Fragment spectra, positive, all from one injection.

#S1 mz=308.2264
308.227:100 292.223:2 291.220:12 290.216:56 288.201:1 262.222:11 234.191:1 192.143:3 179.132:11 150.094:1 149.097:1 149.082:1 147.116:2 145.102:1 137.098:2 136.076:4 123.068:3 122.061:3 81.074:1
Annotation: Precursor loses H2O to 290.216, CH2O2 to 262.222. Ranked ion formulas (unconfirmed): C15H34NO3S+ (80% of fragment height). tR 4.3 min.

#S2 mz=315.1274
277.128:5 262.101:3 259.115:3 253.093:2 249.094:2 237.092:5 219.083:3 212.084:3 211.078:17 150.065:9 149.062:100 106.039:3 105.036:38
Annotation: Likely Diethylene glycol dibenzoate, O=C(OCCOCCOC(=O)c1ccccc1)c1ccccc1 or a close isomer (C18H18O5, [M+H]+). tR 4.2 min.
Peaks: 237.092 C16H13O2+ loss of C2H6O3; 149.062 C9H9O2+ loss of C9H10O3
Ranked candidates for C18H18O5 [M+H]+: Diethylene glycol dibenzoate, O=C(OCCOCCOC(=O)c1ccccc1)c1ccccc1 (47%); something else (53%)

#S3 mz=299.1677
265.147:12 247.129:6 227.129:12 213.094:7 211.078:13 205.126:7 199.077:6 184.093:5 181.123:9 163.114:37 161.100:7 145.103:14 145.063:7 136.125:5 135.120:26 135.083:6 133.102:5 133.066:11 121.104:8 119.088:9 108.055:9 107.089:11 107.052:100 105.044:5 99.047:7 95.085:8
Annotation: Composition C19H23O3+; not identified further. This scan alone may not settle the call. Much of the strong signal is not assigned to this ion. tR 3.9 min.

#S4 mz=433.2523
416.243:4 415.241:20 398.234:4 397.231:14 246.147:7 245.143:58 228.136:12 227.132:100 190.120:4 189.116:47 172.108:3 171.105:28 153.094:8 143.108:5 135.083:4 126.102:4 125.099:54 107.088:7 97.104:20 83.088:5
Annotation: Precursor loses H2O to 415.241, 2 H2O to 397.231. By mass alone: 107.088 C8H11+. tR 4.9 min.

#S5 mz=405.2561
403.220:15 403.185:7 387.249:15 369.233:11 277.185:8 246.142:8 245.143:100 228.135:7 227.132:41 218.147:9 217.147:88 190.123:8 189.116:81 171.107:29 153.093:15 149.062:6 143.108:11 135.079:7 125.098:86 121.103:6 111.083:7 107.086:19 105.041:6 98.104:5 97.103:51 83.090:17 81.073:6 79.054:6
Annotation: Precursor loses 2 H2O to 369.233. By mass alone: 97.103 C7H13+. tR 4.7 min.

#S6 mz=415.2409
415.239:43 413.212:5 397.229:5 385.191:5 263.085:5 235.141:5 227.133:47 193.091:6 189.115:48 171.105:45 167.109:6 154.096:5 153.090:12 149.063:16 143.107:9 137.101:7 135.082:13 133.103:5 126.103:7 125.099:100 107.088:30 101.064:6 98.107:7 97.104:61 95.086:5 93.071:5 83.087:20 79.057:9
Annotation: By mass alone: 93.071 C7H9+, 83.087 C6H11+. tR 4.8 min.

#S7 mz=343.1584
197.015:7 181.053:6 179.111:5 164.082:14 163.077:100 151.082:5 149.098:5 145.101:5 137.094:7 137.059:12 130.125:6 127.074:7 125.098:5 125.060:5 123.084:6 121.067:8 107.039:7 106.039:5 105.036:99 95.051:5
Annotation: Composition C20H23O5+; not identified further. This scan alone may not settle the call. tR 4.0 min.

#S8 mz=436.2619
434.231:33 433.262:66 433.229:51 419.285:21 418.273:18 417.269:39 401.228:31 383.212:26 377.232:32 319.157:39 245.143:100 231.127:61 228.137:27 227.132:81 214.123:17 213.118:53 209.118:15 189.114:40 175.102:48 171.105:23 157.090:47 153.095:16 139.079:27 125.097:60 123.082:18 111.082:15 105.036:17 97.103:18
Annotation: Precursor loses H2O + NH3 to 401.228. By mass alone: 123.082 C8H11O+, 111.082 C7H11O+, 97.103 C7H13+. tR 4.6 min.

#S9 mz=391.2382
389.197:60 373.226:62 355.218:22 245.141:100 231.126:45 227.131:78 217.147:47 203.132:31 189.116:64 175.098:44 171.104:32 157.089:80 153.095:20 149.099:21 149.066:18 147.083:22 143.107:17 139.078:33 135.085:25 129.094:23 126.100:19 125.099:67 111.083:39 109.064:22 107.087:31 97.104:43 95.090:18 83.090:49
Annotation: Precursor loses H2O to 373.226, 2 H2O to 355.218. By mass alone: 107.087 C8H11+. tR 4.5 min.

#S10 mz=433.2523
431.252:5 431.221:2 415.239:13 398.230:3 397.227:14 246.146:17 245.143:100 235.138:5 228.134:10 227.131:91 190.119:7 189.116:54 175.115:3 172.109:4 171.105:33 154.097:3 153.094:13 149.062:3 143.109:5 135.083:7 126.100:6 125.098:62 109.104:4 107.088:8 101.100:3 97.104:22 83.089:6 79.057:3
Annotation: Precursor loses H2O to 415.239. By mass alone: 143.109 C8H15O2+. tR 4.8 min.

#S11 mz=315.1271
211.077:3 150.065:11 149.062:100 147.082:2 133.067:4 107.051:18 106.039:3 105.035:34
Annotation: Ion formula probably C18H19O5+. Much of the strong signal is not assigned to this ion. tR 4.0 min.

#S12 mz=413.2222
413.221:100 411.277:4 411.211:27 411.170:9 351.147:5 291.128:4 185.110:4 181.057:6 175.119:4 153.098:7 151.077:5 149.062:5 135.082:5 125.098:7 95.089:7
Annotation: Ion formula probably C21H33O8+. This scan alone may not settle the call. tR 4.4 min.

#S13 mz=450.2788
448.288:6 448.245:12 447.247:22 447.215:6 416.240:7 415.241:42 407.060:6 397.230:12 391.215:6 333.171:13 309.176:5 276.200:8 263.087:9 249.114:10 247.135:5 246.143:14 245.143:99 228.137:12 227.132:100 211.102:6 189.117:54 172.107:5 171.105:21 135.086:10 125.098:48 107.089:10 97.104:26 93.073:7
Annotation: Precursor loses H2O + NH3 to 415.241. Ranked ion formulas (unconfirmed): C24H40N3O3S+ (68% of fragment height). tR 4.8 min.

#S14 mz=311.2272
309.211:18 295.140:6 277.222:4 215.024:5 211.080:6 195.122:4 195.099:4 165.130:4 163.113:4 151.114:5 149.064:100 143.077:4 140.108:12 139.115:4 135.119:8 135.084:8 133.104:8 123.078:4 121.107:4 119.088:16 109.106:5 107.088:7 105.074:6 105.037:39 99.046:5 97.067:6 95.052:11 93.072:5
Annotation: By mass alone: 97.067 C6H9O+, 93.072 C7H9+. tR 4.8 min.

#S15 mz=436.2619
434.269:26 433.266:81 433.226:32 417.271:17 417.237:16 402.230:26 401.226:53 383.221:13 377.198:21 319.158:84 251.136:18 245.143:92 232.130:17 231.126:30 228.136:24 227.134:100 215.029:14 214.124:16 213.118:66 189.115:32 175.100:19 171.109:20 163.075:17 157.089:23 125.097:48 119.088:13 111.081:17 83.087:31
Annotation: Precursor loses H2O + NH3 to 401.226. By mass alone: 83.087 C6H11+. tR 4.7 min.

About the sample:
Species: Homo sapiens
Mass spectrometer: maXis
Preparation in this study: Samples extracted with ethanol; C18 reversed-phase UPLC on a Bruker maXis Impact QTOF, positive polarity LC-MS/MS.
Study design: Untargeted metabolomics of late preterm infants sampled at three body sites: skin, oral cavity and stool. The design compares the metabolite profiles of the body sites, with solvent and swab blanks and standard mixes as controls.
Material: skin swab
Clinical group: healthy late preterm infant
Method: C18 RP-UPLC maXis Impact positive mode
Keywords: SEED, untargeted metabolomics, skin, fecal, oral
